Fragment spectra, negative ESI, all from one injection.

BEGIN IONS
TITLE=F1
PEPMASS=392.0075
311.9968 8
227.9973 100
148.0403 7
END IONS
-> Ranked ion formulas (unconfirmed): C16H10NO9S- (91% of fragment height). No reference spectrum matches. Energy setting: 30.

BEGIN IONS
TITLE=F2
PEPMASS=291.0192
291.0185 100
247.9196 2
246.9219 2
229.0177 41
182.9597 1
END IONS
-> Ranked ion formulas (unconfirmed): C10H11O8S- (71% of fragment height). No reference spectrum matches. Energy setting: 10.

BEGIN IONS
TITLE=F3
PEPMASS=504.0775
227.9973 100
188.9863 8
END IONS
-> Reads as metal adduct ion. (p = 0.54). Energy setting: 10.

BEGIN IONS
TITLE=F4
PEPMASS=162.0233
147.0325 22
145.8906 20
144.8912 100
134.0610 12
134.0246 13
120.0453 12
119.0500 9
118.0297 15
106.0296 13
84.0454 94 C4H6NO- (loss of CH2O2S)
82.0297 40 C4H4NO- (loss of CH4O2S)
78.0348 24 C5H4N- (loss of H4O3S)
77.9654 17
57.0344 36 C3H5O- (loss of C2H3NO2S)
END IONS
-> Likely formula C5H9NO3S ([M-H]-, ion C5H8NO3S-). Class: Carboxylic acids and derivatives. (p = 1.00). Energy setting: 40.
Possible structures for C5H9NO3S [M-H]- (probability): N-acetyl-l-cysteine, CC(=O)NC(CS)C(=O)O 0.38; 2-(2-oxoethylamino)-3-sulfanylpropanoic acid, O=CCNC(CS)C(=O)O 0.24; other 0.38

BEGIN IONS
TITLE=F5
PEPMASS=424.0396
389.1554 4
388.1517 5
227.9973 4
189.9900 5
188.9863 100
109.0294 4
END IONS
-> Ranked ion formulas (unconfirmed): C14H18NO10S2- (80% of fragment height). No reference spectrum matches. Energy setting: 25.

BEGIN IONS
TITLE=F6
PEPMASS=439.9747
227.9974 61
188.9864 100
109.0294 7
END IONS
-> Ranked ion formulas (unconfirmed): C16H10NO10S2- (100% of fragment height). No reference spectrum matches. Energy setting: 30.

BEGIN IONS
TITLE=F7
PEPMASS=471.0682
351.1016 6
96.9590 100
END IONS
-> Reads as inorganic or metal-containing ion. (p = 0.80). Energy setting: 20.

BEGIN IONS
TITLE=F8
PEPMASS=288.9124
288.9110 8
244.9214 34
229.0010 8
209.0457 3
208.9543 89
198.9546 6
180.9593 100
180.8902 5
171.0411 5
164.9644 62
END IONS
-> Reads as inorganic or metal-containing ion. (p = 0.80). Energy setting: 20.

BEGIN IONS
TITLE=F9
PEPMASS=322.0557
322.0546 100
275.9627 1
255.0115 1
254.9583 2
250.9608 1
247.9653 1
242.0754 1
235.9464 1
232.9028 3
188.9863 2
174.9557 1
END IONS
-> Reads as inorganic or metal-containing ion. (p = 0.80). Energy setting: 10.

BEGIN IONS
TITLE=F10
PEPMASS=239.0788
159.8933 10
158.9344 9
158.8925 6
152.9171 4
126.9045 5
126.0494 3
126.0303 18 C4H4N3O2- (loss of C5H7NO2)
125.0463 100 C4H5N4O- (loss of C5H6O3)
110.0242 18 C5H4NO2- (loss of C4H7N3O2)
108.0198 7 C4H2N3O- (loss of C5H9NO3)
107.0358 9 C4H3N4- (loss of C5H8O4)
96.9595 30
95.0132 4
82.0405 10 C3H4N3- (loss of C6H7NO4)
END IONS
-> Likely formula C9H12N4O4 ([M-H]-, ion C9H11N4O4-). (p = 0.84). Energy setting: 50.
Possible structures for C9H12N4O4 [M-H]- (probability): NC(=O)c1ncn2c1NCC1OC2C(O)C1O 0.11; other 0.89

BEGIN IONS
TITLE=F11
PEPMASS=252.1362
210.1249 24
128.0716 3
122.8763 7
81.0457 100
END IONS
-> Losses from the precursor: C2H2O to 210.1249. Ranked ion formulas (unconfirmed): C12H18N3O3- (69% of fragment height). Top candidate: [M-H]- of C12H19N3O3. If C12H18N3O3-: fragments: 210.1249 C10H16N3O2-, 81.0457 C4H5N2-. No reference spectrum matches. Energy setting: 40.

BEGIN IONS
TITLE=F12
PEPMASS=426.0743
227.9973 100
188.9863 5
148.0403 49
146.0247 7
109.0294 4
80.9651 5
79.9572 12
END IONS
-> Ranked ion formulas (unconfirmed): C14H20NO12S- (94% of fragment height). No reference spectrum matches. Energy setting: 40.

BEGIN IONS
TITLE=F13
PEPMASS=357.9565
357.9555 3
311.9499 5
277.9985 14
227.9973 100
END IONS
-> Losses from the precursor: SO3 to 277.9985. Ranked ion formulas (unconfirmed): C10H10Cl2NO7S- (95% of fragment height). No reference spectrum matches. Energy setting: 20.

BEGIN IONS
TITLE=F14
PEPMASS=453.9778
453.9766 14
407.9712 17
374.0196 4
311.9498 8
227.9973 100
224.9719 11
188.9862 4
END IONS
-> Losses from the precursor: CH2O2 to 407.9712. Ranked ion formulas (unconfirmed): C9H14NO16P2- (92% of fragment height). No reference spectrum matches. Energy setting: 20.

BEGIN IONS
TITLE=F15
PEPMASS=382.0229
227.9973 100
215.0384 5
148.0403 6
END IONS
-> No formula scored well. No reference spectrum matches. Energy setting: 30.

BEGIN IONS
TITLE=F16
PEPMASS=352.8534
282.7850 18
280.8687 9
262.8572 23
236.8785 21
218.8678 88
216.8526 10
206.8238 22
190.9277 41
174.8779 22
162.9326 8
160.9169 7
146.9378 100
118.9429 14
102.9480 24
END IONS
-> Reads as inorganic or metal-containing ion. (p = 0.80). Energy setting: 20.

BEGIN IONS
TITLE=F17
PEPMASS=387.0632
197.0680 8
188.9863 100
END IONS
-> Ranked ion formulas (unconfirmed): C13H15N4O8S- (92% of fragment height). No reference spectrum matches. Energy setting: 15.

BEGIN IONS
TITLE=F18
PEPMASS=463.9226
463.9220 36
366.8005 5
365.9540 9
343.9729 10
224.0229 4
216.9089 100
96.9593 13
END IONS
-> Reads as inorganic or metal-containing ion. (p = 0.80). Energy setting: 10.

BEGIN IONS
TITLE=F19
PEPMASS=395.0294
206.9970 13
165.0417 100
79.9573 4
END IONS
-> Ranked ion formulas (unconfirmed): C14H11N4O8S- (100% of fragment height). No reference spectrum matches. Energy setting: 40.

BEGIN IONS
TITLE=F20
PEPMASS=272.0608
272.0600 100 C11H14NO5S- (precursor)
228.1071 1
225.9753 2
208.9878 1
192.1030 16 C11H14NO2- (loss of SO3)
192.0666 1 C10H10NO3- (loss of CH4O2S)
182.0652 1 C9H12NOS- (loss of C2H2O4)
177.0793 1
167.0417 1
164.9176 6
146.0650 1
145.0617 2
80.9651 2 HO3S- (loss of C11H13NO2)
79.9572 7
END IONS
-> Tentative composition C11H14NO5S-. (p = 0.69). Energy setting: 20.

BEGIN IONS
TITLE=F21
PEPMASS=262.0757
208.8820 7
185.8921 22
182.8740 4
181.8757 4
179.8821 4
152.9169 5
136.9395 6
134.0357 4
133.0322 100 C5H9O2S- (loss of C5H7NO3)
127.0507 5
99.9251 3
96.9594 18 HO4S- (loss of C10H15NO)
79.9566 3
73.0287 3
END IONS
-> Tentative composition C10H16NO5S-. Class: Carboxylic acids and derivatives. (p = 0.54). Energy setting: 50.

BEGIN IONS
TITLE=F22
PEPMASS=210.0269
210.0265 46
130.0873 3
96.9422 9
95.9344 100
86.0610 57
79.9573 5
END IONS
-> Ranked ion formulas (unconfirmed): C6H12NO3S2- (97% of fragment height). Top candidate: [M-H]- of C6H13NO3S2. If C6H12NO3S2-: main product ions: 96.9422 HO2S2-, 86.0610 C4H8NO-. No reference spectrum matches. Energy setting: 30.

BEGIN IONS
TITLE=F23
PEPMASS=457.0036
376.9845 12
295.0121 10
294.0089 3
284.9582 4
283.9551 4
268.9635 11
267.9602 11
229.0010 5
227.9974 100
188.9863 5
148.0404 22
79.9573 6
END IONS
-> The ion at 227.9974 would be the monomer if this is a proton-bound dimer. Ranked ion formulas (unconfirmed): C16H13N2O10S2- (95% of fragment height). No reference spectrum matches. Energy setting: 40.

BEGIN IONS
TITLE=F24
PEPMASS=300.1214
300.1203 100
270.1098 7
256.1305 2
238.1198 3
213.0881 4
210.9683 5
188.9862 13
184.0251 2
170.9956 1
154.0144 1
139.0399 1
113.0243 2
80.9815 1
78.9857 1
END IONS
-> Losses from the precursor: CH2O to 270.1098, CO2 to 256.1305. By mass alone: 154.0144 C6H4NO4-, 113.0243 C5H5O3-. Possible markers: 113.0243 (hexuronic acid or hexose fragment). No formula scored well. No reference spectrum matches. Energy setting: 10.

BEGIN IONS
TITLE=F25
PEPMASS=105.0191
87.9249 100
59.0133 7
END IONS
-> Tentative composition C3H5O4-. Some main peaks are unassigned, so the spectrum may be mixed. Energy setting: 50.

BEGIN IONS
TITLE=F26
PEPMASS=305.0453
305.0447 13 C10H13N2O7S- (precursor)
253.0462 85 C10H9N2O6- (loss of H4OS)
225.0512 100 C9H9N2O5- (loss of CH4O2S)
219.1055 33
209.0562 30 C9H9N2O4- (loss of CH4O3S)
183.0769 12 C8H11N2O3- (loss of C2H2O4S)
181.0612 20 C8H9N2O3- (loss of C2H4O4S)
165.0663 44 C8H9N2O2- (loss of C2H4O5S)
160.0067 59 C5H6NO3S- (loss of C5H7NO4)
155.0819 25 C7H11N2O2- (loss of C3H2O5S)
140.0710 12 C7H10NO2- (loss of C3H3NO5S)
135.0292 15 C4H7O5- (loss of C6H6N2O2S)
125.0349 14 C5H5N2O2- (loss of C5H8O5S)
96.9594 34 HO4S-
END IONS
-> Tentative composition C10H13N2O7S-. (p = 0.81). Energy setting: 25.

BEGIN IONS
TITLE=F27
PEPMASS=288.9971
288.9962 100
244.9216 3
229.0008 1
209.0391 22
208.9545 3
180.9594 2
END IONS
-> Losses from the precursor: SO3 to 209.0391. Ranked ion formulas (unconfirmed): C9H9N2O5S2- (50% of fragment height). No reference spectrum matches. Energy setting: 15.

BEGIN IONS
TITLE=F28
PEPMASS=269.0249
269.0245 4 C10H9N2O5S- (precursor)
189.0670 100 C10H9N2O2- (loss of SO3)
165.0419 7
146.0611 49 C9H8NO- (loss of CHNO4S)
144.0454 6 C9H6NO- (loss of CH3NO4S)
137.0356 5 C6H5N2O2- (loss of C4H4O3S)
131.0376 26 C8H5NO-•
110.0245 4
80.9651 10 HO3S- (loss of C10H8N2O2)
79.9573 62
END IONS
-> Likely formula C10H10N2O5S ([M-H]-, ion C10H9N2O5S-). (p = 0.86). Energy setting: 40.

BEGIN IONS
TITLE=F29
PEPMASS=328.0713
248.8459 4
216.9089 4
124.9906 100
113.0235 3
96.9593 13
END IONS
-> Losses from the precursor: C8H13NO5 to 124.9906. Ranked ion formulas (unconfirmed): C10H18NO9S- (54% of fragment height). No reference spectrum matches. Energy setting: 20.

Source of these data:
Species named by the depositors: Homo sapiens
Project: Recurrent unidentified spectra of human urine (consensus spectra)
